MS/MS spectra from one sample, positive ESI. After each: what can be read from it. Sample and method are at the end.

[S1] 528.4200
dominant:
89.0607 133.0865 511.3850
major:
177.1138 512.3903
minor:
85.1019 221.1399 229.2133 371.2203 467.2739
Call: Low-mass fragments fit 133.0865 C6H13O3+, 89.0607 C4H9O2+, 85.1019 C6H13+. Possible markers: 133.0865 (polyethylene glycol unit), 89.0607 (polyethylene glycol unit). Elutes at 6.1 min.

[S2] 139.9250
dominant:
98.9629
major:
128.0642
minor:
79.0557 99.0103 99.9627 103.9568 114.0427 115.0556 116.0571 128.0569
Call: Likely inorganic or metal-containing ion. A better scan would help confirm this. Confidence 0.78. Elutes at 6.1 min.

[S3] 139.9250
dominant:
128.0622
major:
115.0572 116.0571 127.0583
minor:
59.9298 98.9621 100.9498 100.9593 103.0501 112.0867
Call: Likely inorganic or metal-containing ion. A better scan would help confirm this. Confidence 0.78. Elutes at 6.1 min.

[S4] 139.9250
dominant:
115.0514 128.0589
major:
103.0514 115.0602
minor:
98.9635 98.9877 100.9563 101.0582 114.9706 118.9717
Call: Likely inorganic or metal-containing ion. A better scan would help confirm this. Confidence 0.78. Elutes at 6.1 min.

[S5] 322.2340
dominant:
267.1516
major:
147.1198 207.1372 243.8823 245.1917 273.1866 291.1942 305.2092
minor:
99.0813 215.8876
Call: Low-mass fragments fit 99.0813 C6H11O+. Elutes at 6.2 min.

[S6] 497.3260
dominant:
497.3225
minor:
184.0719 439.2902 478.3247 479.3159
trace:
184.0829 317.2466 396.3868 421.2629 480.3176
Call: Precursor loses H2O to 479.3159. Elutes at 6.2 min.

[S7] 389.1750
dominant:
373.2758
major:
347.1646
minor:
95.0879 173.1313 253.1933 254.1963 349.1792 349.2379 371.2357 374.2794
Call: Precursor loses C2H2O to 347.1646. Elutes at 6.2 min.

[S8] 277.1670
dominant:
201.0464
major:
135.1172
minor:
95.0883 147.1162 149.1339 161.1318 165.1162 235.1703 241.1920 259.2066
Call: Low-mass fragments fit 135.1172 C10H15+. Elutes at 6.2 min.

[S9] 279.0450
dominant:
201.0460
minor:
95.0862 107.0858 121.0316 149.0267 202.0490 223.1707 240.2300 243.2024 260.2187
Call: Ranked ion formulas (unconfirmed): C12H11N2O4S+ 0.25. Elutes at 6.2 min.

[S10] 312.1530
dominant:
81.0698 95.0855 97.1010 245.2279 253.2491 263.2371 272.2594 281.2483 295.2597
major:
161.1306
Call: Low-mass fragments fit 97.1010 C7H13+, 95.0855 C7H11+, 81.0698 C6H9+. Elutes at 6.2 min.

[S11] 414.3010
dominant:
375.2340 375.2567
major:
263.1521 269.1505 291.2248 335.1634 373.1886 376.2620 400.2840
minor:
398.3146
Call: Tentative composition C26H40NO3+. Elutes at 6.2 min.

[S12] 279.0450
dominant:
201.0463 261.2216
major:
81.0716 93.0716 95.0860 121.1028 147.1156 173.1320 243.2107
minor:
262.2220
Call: Unassigned. Elutes at 6.3 min.

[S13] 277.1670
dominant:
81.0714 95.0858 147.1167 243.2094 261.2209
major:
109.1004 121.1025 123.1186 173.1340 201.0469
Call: Low-mass fragments fit 147.1167 C11H15+, 95.0858 C7H11+. Elutes at 6.3 min.

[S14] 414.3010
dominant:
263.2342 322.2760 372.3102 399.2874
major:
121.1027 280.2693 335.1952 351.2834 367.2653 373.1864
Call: Tentative composition C26H40NO3+. Elutes at 6.3 min.

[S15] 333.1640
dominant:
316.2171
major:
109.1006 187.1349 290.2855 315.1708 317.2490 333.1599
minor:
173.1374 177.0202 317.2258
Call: No annotation. Elutes at 6.3 min.

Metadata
Source: Lecanicillium psalliotae
Mass spectrometer: Xevo TQ MS
Strain: H35
Medium: oats
Study: L psaliote H35 pure compared on three substrates
Repository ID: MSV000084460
